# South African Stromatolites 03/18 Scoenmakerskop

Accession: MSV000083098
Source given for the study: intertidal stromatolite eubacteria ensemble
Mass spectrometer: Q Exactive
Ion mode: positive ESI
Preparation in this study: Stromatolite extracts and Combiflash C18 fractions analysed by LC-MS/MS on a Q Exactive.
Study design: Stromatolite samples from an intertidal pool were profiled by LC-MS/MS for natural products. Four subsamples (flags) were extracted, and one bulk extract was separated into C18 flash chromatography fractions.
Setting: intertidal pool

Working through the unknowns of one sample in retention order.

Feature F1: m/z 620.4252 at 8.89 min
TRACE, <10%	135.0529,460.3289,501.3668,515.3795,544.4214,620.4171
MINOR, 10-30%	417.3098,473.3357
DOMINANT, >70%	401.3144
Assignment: Formula candidates: C32H59N3NaO7+ (score 0.15, explains 100%).

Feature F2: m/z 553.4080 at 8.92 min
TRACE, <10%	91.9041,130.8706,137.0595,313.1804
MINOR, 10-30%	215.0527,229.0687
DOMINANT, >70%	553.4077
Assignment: Formula candidates: C36H57O2S+ (score 0.78, explains 75%); C30H58NaO7+ (score 0.17, explains 75%). Under C36H57O2S+: fragment formulas: 229.0687 C14H13OS+, 215.0527 C13H11OS+, 137.0595 C8H9O2+.

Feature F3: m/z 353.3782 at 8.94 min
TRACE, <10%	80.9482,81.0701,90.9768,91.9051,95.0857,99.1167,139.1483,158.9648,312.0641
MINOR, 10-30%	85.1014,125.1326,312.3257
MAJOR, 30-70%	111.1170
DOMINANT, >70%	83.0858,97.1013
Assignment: Ion C24H49O+, likely [M+H]+ of C24H48O; structure open. Likely class: Fatty Acyls. Confidence 0.84.
Assigned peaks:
  81.0701 = C6H9+
  83.0858 = C6H11+
  85.1014 = C6H13+
  95.0857 = C7H11+
  97.1013 = C7H13+
  111.1170 = C8H15+
  125.1326 = C9H17+
